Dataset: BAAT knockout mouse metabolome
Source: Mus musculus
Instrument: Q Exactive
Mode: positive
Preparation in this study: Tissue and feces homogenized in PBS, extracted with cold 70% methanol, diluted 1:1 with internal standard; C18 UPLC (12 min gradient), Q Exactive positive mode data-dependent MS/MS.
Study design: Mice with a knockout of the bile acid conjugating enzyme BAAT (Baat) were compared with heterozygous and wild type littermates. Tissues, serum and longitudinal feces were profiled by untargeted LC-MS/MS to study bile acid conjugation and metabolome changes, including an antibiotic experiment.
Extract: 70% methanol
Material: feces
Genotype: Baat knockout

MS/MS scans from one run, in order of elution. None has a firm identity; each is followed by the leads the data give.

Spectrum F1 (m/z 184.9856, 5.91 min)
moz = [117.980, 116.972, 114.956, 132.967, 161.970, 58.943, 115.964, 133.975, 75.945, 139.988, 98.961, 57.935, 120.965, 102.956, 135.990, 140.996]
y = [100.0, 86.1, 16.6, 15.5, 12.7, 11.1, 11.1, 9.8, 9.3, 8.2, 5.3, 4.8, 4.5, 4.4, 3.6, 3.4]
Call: Reads as inorganic or metal-containing ion.

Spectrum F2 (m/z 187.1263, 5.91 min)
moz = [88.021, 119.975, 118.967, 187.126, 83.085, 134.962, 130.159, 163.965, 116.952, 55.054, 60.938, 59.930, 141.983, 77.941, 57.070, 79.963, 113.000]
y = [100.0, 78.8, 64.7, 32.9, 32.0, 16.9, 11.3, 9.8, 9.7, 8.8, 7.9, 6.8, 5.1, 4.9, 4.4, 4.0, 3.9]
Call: [M+H]+ of C9H18N2S, probably 3-cyclohexyl-1,1-dimethylthiourea, CN(C)C(=S)NC1CCCCC1.

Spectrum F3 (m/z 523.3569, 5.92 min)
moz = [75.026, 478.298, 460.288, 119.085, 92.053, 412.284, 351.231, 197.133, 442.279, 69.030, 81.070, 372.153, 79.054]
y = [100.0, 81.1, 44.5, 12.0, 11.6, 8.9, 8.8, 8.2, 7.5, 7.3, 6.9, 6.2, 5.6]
assignment = ["C3H7S+", "C27H44NO4S+", "C27H42NO3S+", "C9H11+", "C3H10NS+", "C26H38NO3+", "C16H35N2O4S+", "", "", "", "C6H9+", "", "C6H7+"]
Call: Tentative composition C29H51N2O4S+. This ion alone may not settle the call.

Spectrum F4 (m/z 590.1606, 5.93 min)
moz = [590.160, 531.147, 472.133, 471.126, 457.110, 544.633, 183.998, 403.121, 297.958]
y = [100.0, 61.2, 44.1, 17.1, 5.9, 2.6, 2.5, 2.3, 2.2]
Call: Candidate ion formulas, none certain: C22H34NNaO14P+ (94% of fragment height).

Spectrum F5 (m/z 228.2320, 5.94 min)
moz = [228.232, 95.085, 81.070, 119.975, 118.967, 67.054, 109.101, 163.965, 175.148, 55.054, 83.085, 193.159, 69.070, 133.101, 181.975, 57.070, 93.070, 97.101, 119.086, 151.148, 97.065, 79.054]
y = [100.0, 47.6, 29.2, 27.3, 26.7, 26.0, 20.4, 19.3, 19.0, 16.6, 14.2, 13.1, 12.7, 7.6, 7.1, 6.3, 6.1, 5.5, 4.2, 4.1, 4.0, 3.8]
assignment = ["C14H30NO+ (precursor)", "C7H11+", "C6H9+", "", "", "C5H7+", "C8H13+", "", "", "C4H7+", "C6H11+", "", "C5H9+", "", "", "C4H9+", "C7H9+", "C7H13+", "", "C11H19+", "C6H9O+", "C6H7+"]
Call: Tentative composition C14H30NO+.

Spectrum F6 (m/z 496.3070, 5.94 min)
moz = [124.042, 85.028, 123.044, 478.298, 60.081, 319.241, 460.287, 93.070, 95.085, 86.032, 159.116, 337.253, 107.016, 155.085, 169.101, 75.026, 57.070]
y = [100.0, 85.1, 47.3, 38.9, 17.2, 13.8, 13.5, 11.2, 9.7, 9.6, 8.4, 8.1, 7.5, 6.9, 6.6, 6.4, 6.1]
assignment = ["C3H10NO2S+", "C4H5O2+", "C7H7O2+", "C27H44NO4S+", "C3H10N+", "C24H31+", "C27H42NO3S+", "C7H9+", "C7H11+", "", "", "C24H33O+", "C3H7O2S+", "C12H11+", "C13H13+", "C3H7S+", "C4H9+"]
Call: Tentative composition C27H46NO5S+. This scan alone may not settle the call.
Structure candidates, most likely first: CC(CCC(=O)NCCS(C)(=O)=O)C1CCC2C3C(O)CC4CC(O)CCC4(C)C3CC(O)C12C as [M+H-H2O]+ (29%); CC(CCC(=O)NCCS(C)(=O)=O)C1CCC2C3C(=O)CC4CC(O)CCC4(C)C3CCC12C as [M+H]+ (4%); none of these (67%)

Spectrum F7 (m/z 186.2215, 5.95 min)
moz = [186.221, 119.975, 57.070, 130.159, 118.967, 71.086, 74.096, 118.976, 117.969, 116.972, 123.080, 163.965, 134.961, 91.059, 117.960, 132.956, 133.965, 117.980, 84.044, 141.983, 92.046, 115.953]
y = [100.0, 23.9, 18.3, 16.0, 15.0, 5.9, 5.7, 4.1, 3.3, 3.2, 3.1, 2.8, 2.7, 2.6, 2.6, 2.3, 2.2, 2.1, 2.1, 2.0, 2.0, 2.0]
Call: The ion is C12H28N+.

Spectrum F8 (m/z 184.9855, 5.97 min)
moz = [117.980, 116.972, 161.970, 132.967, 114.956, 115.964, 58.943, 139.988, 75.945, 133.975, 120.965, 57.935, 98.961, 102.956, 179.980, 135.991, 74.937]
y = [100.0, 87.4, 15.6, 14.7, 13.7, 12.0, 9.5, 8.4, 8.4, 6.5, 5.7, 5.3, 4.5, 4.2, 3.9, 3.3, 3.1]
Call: Reads as inorganic or metal-containing ion.

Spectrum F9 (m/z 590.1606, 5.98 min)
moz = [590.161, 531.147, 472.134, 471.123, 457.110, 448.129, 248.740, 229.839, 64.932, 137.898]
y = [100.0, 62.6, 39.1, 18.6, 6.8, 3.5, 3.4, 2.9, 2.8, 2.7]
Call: Candidate ion formulas, none certain: C33H29NNaO6S+ (77% of fragment height).

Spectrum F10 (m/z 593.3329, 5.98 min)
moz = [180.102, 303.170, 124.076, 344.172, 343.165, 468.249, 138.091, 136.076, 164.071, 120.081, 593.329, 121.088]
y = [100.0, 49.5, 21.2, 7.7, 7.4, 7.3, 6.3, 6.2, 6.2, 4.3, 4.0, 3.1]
assignment = ["C10H14NO2+", "C17H23N2O3+", "C7H10NO+", "", "C19H23N2O4+", "C26H34N3O5+", "C8H12NO+", "C8H10NO+", "C9H10NO2+", "C8H10N+", "C33H45N4O6+ (precursor)", ""]
Call: [M+H]+ of C33H44N4O6, probably Urobilinogen, CCC1=C(C)C(Cc2[nH]c(Cc3[nH]c(CC4NC(=O)C(C)=C4CC)c(C)c3CCC(=O)O)c(CCC(=O)O)c2C)NC1=O. Class: Tetrapyrroles and derivatives.
Structure candidates for C33H44N4O6 [M+H]+, most likely first: Urobilinogen, CCC1=C(C)C(Cc2[nH]c(Cc3[nH]c(CC4NC(=O)C(C)=C4CC)c(C)c3CCC(=O)O)c(CCC(=O)O)c2C)NC1=O (71%); CCC1=C(C)C(Cc2[nH]c(Cc3[nH]c(CC4NC(=O)C(CC)=C4C)c(C)c3CCC(=O)O)c(CCC(=O)O)c2C)NC1=O (6%); none of these (23%)

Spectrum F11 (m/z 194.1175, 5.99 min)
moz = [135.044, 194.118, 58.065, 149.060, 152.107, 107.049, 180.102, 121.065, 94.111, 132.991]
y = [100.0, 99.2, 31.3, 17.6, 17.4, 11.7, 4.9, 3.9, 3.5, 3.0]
assignment = ["C8H7O2+", "C11H16NO2+ (precursor)", "C3H8N+", "C9H9O2+", "C9H14NO+", "C7H7O+", "C10H14NO2+", "", "", ""]
Call: [M]+ of C11H16NO2; best candidate, uncertain: (4-carboxyphenyl)methyl-trimethylazanium, C[N+](C)(C)Cc1ccc(C(=O)O)cc1.
Structure candidates for C11H16NO2 [M]+, most likely first: (4-carboxyphenyl)methyl-trimethylazanium, C[N+](C)(C)Cc1ccc(C(=O)O)cc1 (55%); (3-carboxyphenyl)methyl-trimethylazanium, C[N+](C)(C)Cc1cccc(C(=O)O)c1 (6%); none of these (39%)

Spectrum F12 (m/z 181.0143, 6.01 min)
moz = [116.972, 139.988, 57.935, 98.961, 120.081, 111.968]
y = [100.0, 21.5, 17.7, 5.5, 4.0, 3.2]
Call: Reads as inorganic or metal-containing ion.

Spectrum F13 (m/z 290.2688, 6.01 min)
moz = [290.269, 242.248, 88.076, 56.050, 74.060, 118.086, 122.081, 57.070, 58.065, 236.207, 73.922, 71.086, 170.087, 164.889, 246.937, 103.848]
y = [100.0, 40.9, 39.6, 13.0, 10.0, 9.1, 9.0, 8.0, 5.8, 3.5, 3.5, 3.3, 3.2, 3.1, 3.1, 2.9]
assignment = ["C16H36NO3+ (precursor)", "C15H32NO+", "C4H10NO+", "C3H6N+", "C3H8NO+", "C5H12NO2+", "C4H12NO3+", "C4H9+", "C3H8N+", "", "", "C5H11+", "", "", "", ""]
Call: Tentatively N,N-bis(2-hydroxyethyl)dodecan-1-amine oxide, CCCCCCCCCCCC[N+]([O-])(CCO)CCO or a related isomer (C16H35NO3, [M+H]+). Class: Organonitrogen compounds.
Structure candidates for C16H35NO3 [M+H]+, most likely first: N,N-bis(2-hydroxyethyl)dodecan-1-amine oxide, CCCCCCCCCCCC[N+]([O-])(CCO)CCO (52%); none of these (48%)

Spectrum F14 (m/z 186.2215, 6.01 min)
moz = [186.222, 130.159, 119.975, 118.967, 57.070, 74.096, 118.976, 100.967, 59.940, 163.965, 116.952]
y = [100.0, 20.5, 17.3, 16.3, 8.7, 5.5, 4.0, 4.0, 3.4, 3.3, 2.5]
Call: The ion is C12H28N+.

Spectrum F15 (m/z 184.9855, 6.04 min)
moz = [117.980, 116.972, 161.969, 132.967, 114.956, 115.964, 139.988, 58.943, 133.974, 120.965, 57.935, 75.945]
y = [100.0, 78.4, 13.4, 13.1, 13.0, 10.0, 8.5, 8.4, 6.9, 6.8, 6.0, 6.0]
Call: Reads as inorganic or metal-containing ion.

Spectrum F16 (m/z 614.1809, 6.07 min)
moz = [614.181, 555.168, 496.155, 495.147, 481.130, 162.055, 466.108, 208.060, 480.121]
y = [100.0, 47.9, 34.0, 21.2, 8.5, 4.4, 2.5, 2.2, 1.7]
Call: Candidate ion formulas, none certain: C37H28NO8+ (85% of fragment height).

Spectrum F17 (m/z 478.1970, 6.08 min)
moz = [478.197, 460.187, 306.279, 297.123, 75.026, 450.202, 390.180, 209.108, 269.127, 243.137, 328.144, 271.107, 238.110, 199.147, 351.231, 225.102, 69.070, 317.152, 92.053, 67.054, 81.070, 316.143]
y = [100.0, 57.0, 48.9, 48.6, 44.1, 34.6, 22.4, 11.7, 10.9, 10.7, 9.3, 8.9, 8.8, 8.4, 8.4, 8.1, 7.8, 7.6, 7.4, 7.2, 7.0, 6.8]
assignment = ["C26H28N3O6+ (precursor)", "C26H26N3O5+", "", "C17H17N2O3+", "", "C25H28N3O5+", "C23H24N3O3+", "C14H13N2+", "C13H19NO5+•", "C16H19O2+", "C21H18N3O+", "C15H15N2O3+", "C15H14N2O+•", "", "", "C14H13N2O+", "C5H9+", "C20H19N3O+•", "", "C5H7+", "C6H9+", ""]
Call: Tentative composition C26H28N3O6+.

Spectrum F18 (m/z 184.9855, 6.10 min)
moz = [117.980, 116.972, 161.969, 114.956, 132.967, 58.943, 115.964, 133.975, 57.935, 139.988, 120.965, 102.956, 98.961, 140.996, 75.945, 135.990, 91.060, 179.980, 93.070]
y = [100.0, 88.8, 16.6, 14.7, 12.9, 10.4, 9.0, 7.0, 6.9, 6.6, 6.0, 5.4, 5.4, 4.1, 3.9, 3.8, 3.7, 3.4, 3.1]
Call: Reads as inorganic or metal-containing ion.

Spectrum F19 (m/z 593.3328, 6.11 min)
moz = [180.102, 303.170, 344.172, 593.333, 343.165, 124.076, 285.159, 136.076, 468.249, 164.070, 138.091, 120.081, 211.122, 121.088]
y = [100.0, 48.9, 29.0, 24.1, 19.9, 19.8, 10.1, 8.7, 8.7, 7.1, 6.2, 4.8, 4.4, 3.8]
assignment = ["C10H14NO2+", "C17H23N2O3+", "C19H24N2O4+•", "C33H45N4O6+ (precursor)", "C19H23N2O4+", "C7H10NO+", "C17H21N2O2+", "C8H10NO+", "C26H34N3O5+", "C9H10NO2+", "C8H12NO+", "C8H10N+", "C14H15N2+", ""]
Call: [M+H]+ of C33H44N4O6, probably Urobilinogen, CCC1=C(C)C(Cc2[nH]c(Cc3[nH]c(CC4NC(=O)C(C)=C4CC)c(C)c3CCC(=O)O)c(CCC(=O)O)c2C)NC1=O. Class: Tetrapyrroles and derivatives.
Structure candidates for C33H44N4O6 [M+H]+, most likely first: Urobilinogen, CCC1=C(C)C(Cc2[nH]c(Cc3[nH]c(CC4NC(=O)C(C)=C4CC)c(C)c3CCC(=O)O)c(CCC(=O)O)c2C)NC1=O (71%); CCC1=C(C)C(Cc2[nH]c(Cc3[nH]c(CC4NC(=O)C(CC)=C4C)c(C)c3CCC(=O)O)c(CCC(=O)O)c2C)NC1=O (6%); none of these (23%)

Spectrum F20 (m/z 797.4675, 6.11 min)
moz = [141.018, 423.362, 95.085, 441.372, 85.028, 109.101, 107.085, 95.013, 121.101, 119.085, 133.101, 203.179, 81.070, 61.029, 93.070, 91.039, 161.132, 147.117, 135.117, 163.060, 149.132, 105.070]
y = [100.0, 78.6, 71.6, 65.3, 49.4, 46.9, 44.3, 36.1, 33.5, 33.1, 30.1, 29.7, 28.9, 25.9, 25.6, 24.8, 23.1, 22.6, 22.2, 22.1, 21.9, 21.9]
assignment = ["C6H5O4+", "C30H47O+", "C7H11+", "C30H49O2+", "C4H5O2+", "C8H13+", "C8H11+", "C5H3O2+", "C9H13+", "C9H11+", "C10H13+", "C15H23+", "C6H9+", "C2H5O2+", "C7H9+", "C3H7O3+", "C12H17+", "C11H15+", "C10H15+", "C6H11O5+", "C11H17+", "C8H9+"]
Call: Tentatively Soyasaponin III, CC1(C)CC(O)C2(C)CCC3(C)C(=CCC4C5(C)CCC(OC6OC(C(=O)O)C(O)C(O)C6OC6OC(CO)C(O)C(O)C6O)C(C)(CO)C5CCC43C)C2C1 or a related isomer (C42H68O14, [M+H]+).
Structure candidates for C42H68O14 [M+H]+, most likely first: Soyasaponin III, CC1(C)CC(O)C2(C)CCC3(C)C(=CCC4C5(C)CCC(OC6OC(C(=O)O)C(O)C(O)C6OC6OC(CO)C(O)C(O)C6O)C(C)(CO)C5CCC43C)C2C1 (29%); none of these (71%)

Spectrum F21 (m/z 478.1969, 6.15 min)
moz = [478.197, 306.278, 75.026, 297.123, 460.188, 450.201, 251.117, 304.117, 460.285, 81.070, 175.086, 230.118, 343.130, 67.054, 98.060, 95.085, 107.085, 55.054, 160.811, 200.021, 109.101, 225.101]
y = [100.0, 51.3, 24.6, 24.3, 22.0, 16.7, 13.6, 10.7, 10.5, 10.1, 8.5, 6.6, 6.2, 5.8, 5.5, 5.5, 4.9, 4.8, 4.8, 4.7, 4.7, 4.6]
assignment = ["C26H28N3O6+ (precursor)", "", "", "C17H17N2O3+", "C26H26N3O5+", "C25H28N3O5+", "", "C16H18NO5+", "", "C6H9+", "C10H11N2O+", "C14H16NO2+", "C18H19N2O5+", "C5H7+", "C5H8NO+", "C7H11+", "C8H11+", "C4H7+", "", "", "C8H13+", ""]
Call: The ion is C26H28N3O6+. This scan alone may not settle the call.

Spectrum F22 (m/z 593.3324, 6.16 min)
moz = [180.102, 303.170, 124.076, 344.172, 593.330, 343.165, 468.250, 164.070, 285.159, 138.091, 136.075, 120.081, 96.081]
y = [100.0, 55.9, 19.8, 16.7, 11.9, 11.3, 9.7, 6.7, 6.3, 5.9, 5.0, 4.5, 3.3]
assignment = ["C10H14NO2+", "C17H23N2O3+", "C7H10NO+", "C19H24N2O4+•", "C33H45N4O6+ (precursor)", "C19H23N2O4+", "C26H34N3O5+", "C9H10NO2+", "C17H21N2O2+", "C8H12NO+", "C8H10NO+", "C8H10N+", ""]
Call: [M+H]+ of C33H44N4O6, probably Urobilinogen, CCC1=C(C)C(Cc2[nH]c(Cc3[nH]c(CC4NC(=O)C(C)=C4CC)c(C)c3CCC(=O)O)c(CCC(=O)O)c2C)NC1=O. Class: Tetrapyrroles and derivatives.
Structure candidates for C33H44N4O6 [M+H]+, most likely first: Urobilinogen, CCC1=C(C)C(Cc2[nH]c(Cc3[nH]c(CC4NC(=O)C(C)=C4CC)c(C)c3CCC(=O)O)c(CCC(=O)O)c2C)NC1=O (71%); CCC1=C(C)C(Cc2[nH]c(Cc3[nH]c(CC4NC(=O)C(CC)=C4C)c(C)c3CCC(=O)O)c(CCC(=O)O)c2C)NC1=O (6%); none of these (23%)
